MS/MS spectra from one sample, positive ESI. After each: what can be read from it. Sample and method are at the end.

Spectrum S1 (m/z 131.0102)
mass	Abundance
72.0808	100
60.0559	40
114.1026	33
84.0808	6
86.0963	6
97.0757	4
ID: Unassigned. Observed at 36 s.

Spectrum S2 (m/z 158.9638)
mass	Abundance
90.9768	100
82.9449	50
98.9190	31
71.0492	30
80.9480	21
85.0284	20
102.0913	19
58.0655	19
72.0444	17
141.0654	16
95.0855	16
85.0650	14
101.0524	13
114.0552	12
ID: No confident match or formula. Observed at 37 s.

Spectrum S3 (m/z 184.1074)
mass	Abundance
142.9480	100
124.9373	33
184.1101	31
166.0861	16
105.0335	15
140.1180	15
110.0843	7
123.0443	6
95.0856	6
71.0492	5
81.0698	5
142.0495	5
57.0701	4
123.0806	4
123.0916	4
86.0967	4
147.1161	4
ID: Ion formula C8H14N3O2+; adduct and structure open. A better scan would help confirm this. Some main peaks are unassigned, so the spectrum may be mixed. Observed at 38 s.

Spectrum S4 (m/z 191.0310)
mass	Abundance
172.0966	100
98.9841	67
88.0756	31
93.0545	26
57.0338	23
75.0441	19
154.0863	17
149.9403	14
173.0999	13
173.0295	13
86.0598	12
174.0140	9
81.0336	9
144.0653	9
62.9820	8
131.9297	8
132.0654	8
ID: Mass differences fit H3PO4 to 93.0545. By mass alone: 93.0545 C3H9O3+, 86.0598 C4H8NO+, 81.0336 C5H5O+, 57.0338 C3H5O+. Observed at 38 s.

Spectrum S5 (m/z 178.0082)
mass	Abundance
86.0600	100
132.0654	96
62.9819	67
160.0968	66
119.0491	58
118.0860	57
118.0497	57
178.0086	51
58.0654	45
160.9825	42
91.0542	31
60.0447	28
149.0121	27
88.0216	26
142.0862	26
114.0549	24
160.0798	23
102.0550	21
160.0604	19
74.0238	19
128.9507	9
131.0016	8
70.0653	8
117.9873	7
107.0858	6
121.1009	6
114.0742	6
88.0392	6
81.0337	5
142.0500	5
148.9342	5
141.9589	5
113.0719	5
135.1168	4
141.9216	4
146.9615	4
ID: Likely inorganic or metal-containing ion. A better scan would help confirm this. Confidence 0.78. Observed at 38 s.

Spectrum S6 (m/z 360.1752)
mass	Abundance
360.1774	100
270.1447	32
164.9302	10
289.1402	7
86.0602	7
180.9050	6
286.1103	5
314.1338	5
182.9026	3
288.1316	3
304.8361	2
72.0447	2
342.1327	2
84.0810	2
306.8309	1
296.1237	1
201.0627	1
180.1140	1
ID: Tentative composition C15H26N3O7+. This ion alone may not settle the call. Confidence 0.54. Observed at 39 s.
Peak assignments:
360.1774 = precursor
314.1338 = C13H20N3O6+ (C2H6O lost)
296.1237 = C13H18N3O5+ (C2H8O2 lost)
289.1402 = C12H21N2O6+ (C3H5NO lost)
270.1447 = C12H20N3O4+ (C3H6O3 lost)
86.0602 = C4H8NO+
84.0810 = C5H10N+
72.0447 = C3H6NO+

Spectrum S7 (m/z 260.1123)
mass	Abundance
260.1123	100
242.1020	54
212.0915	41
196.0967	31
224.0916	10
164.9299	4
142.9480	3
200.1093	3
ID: C11H18NO6+; most likely C11H17NO6 as [M+H]+. No structure assigned. A better scan would help confirm this. Confidence 0.73. Observed at 39 s.
Peak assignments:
260.1123 = precursor
242.1020 = C11H16NO5+ (H2O lost)
224.0916 = C11H14NO4+ (2 H2O lost)
212.0915 = C10H14NO4+ (CH4O2 lost)
196.0967 = C10H14NO3+ (CH2O2 + H2O lost)

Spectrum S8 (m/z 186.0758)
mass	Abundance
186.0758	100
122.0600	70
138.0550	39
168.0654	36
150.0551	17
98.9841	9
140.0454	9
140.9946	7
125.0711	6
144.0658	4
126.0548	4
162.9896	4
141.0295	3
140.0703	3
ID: C8H12NO4+; most likely C8H11NO4 as [M+H]+. No structure assigned. Confidence 0.76. Observed at 40 s.
Peak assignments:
186.0758 = precursor
168.0654 = C8H10NO3+ (H2O lost)
150.0551 = C8H8NO2+ (2 H2O lost)
144.0658 = C6H10NO3+ (C2H2O lost)
140.0703 = C7H10NO2+ (CH2O2 lost)
138.0550 = C7H8NO2+ (CH4O2 lost)
126.0548 = C6H8NO2+ (C2H4O2 lost)
122.0600 = C7H8NO+ (CH2O2 + H2O lost)

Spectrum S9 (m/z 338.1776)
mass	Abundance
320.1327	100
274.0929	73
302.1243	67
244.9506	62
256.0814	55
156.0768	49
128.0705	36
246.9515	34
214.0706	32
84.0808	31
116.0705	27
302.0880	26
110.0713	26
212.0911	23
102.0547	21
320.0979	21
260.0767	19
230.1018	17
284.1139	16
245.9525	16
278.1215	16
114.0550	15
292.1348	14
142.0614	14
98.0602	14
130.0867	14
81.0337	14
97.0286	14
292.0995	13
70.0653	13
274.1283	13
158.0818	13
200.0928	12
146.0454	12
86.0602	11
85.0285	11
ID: By mass alone: 130.0867 C6H12NO2+, 128.0705 C6H10NO2+, 116.0705 C5H10NO2+, 114.0550 C5H8NO2+, 110.0713 C5H8N3+, 102.0547 C4H8NO2+, 98.0602 C5H8NO+, 97.0286 C5H5O2+, 86.0602 C4H8NO+, 85.0285 C4H5O2+, 84.0808 C5H10N+, 81.0337 C5H5O+, 70.0653 C4H8N+. Possible markers: 110.0713 (histidine immonium), 84.0808 (lysine or pipecolate immonium). Observed at 40 s.

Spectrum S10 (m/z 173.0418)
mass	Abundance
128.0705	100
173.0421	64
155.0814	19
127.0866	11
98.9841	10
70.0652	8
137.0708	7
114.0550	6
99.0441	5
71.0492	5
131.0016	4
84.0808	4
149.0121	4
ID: Not annotated. Observed at 41 s.

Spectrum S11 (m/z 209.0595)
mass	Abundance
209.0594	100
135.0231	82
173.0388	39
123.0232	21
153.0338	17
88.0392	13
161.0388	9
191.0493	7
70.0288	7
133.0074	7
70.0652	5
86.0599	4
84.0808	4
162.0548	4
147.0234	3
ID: Probably not a sample metabolite as such: calcium adduct ion, CaC8H13N2O2+. A better scan would help confirm this. Confidence 0.69. Observed at 41 s.

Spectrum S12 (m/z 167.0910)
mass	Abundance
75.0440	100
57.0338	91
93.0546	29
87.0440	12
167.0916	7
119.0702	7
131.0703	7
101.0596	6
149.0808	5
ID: [M+H]+ of C6H14O5, probably Diglycerol, OCC(O)COCC(O)CO. Class: Glycerolipids. Confidence 0.72. Observed at 41 s.
Peak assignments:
167.0916 = precursor
149.0808 = C6H13O4+ (H2O lost)
131.0703 = C6H11O3+ (2 H2O lost)
119.0702 = C5H11O3+ (CH4O2 lost)
101.0596 = C5H9O2+ (CH6O3 lost)
93.0546 = C3H9O3+ (C3H6O2 lost)
87.0440 = C4H7O2+ (C2H8O3 lost)
75.0440 = C3H7O2+ (C3H8O3 lost)
57.0338 = C3H5O+
Candidates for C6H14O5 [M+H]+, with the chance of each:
72% Diglycerol, OCC(O)COCC(O)CO
28% something else

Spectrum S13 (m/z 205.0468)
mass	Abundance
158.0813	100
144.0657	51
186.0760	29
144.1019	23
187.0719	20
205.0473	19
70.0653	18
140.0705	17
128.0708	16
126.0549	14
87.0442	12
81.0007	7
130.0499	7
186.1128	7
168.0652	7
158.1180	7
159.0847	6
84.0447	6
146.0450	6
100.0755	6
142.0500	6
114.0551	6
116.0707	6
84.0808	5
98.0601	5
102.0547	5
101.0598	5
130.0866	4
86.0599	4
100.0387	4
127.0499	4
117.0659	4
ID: By mass alone: 146.0450 C5H8NO4+, 142.0500 C6H8NO3+, 130.0499 C5H8NO3+, 126.0549 C6H8NO2+, 102.0547 C4H8NO2+, 100.0755 C5H10NO+, 98.0601 C5H8NO+, 87.0442 C4H7O2+, 70.0653 C4H8N+. Possible markers: 70.0653 (proline immonium). Observed at 43 s.

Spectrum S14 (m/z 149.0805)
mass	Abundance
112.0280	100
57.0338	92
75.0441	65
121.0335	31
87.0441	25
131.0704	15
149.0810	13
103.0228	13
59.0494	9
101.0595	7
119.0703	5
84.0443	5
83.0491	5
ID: Ion formula C6H13O4+; adduct and structure open. Confidence 1.00. Observed at 43 s.
Peak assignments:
149.0810 = precursor
131.0704 = C6H11O3+ (H2O lost)
119.0703 = C5H11O3+ (CH2O lost)
101.0595 = C5H9O2+ (CH4O2 lost)
87.0441 = C4H7O2+ (C2H6O2 lost)
83.0491 = C5H7O+ (CH6O3 lost)
75.0441 = C3H7O2+ (C3H6O2 lost)
59.0494 = C3H7O+ (C3H6O3 lost)
57.0338 = C3H5O+ (C3H8O3 lost)

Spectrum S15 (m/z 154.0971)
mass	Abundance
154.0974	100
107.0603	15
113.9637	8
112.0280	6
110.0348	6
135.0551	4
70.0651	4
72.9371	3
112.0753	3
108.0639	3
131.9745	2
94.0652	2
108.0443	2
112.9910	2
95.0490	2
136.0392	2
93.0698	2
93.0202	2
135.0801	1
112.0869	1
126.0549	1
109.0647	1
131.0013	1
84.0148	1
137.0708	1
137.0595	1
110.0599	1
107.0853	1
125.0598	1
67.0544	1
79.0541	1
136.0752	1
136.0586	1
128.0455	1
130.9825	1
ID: [M+H]+ of C7H11N3O; best candidate, uncertain: N-Acetylhistamine, CC(=O)NCCc1c[nH]cn1. A better scan would help confirm this. Confidence 0.67. Observed at 43 s.
Peak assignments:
154.0974 = precursor
137.0708 = C7H9N2O+ (NH3 lost)
112.0869 = C5H10N3+ (C2H2O lost)
112.0753 = C6H10NO+ (CH2N2 lost)
110.0599 = C6H8NO+ (CH4N2 lost)
110.0348 = C4H4N3O+ (C3H8 lost)
108.0443 = C6H6NO+ (CH6N2 lost)
107.0603 = C6H7N2+ (CH5NO lost)
95.0490 = C6H7O+ (CH5N3 lost)
94.0652 = C6H8N+ (CH4N2O lost)
93.0202 = C5H3NO+•
79.0541 = C6H7+ (CH5N3O lost)
70.0651 = C4H8N+ (C3H4N2O lost)
67.0544 = C5H7+ (C2H5N3O lost)
Candidates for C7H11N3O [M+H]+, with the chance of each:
67% N-Acetylhistamine, CC(=O)NCCc1c[nH]cn1
33% something else

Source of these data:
Species: Equus quagga boehmi
Acquired on: Q Exactive
Material: feces
Method: LC-MS/MS, Q Exactive, DDA
Extract: 50% methanol
Dataset: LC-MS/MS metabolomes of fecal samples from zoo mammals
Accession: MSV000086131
